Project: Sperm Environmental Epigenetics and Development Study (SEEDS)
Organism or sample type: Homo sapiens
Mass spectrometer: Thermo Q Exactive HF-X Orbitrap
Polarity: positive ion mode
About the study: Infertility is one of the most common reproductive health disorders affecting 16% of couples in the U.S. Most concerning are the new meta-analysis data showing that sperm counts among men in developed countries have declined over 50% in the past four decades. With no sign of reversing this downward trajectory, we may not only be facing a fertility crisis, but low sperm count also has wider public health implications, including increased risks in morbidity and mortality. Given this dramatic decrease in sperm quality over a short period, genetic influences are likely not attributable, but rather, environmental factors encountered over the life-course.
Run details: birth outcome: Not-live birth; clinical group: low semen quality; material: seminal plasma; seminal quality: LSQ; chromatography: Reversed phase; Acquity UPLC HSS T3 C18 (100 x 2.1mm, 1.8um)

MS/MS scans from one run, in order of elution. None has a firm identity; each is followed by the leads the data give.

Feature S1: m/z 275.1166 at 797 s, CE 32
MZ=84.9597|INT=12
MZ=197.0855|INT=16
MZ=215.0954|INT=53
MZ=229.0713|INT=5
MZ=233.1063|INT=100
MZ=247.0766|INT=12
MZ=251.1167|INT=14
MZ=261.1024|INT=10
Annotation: Losses from the precursor: C2H2O to 233.1063, C2H4O2 to 215.0954. The spectrum may be mixed.

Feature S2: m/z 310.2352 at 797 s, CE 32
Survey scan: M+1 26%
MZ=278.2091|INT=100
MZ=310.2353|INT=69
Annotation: Tentatively Lauryl diethanolamide, CCCCCCCCCCCC(=O)N(CCO)CCO or a related isomer (C16H33NO3, [M+Na]+). Class: Fatty Acyls. Another ion of the same compound would help confirm this.
Assigned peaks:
278.2091 C15H29NNaO2+
310.2353 precursor

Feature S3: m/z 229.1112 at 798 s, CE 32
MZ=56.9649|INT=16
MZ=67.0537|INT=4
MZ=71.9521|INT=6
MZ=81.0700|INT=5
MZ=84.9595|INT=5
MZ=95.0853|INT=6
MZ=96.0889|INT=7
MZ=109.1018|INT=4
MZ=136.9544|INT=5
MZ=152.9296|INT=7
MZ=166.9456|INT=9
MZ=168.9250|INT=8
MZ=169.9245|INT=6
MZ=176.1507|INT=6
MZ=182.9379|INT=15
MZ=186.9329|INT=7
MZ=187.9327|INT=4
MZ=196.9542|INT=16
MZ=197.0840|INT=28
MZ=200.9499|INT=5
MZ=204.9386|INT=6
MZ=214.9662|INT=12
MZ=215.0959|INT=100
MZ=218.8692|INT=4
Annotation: By mass alone: 95.0853 C7H11+. The spectrum may be mixed.
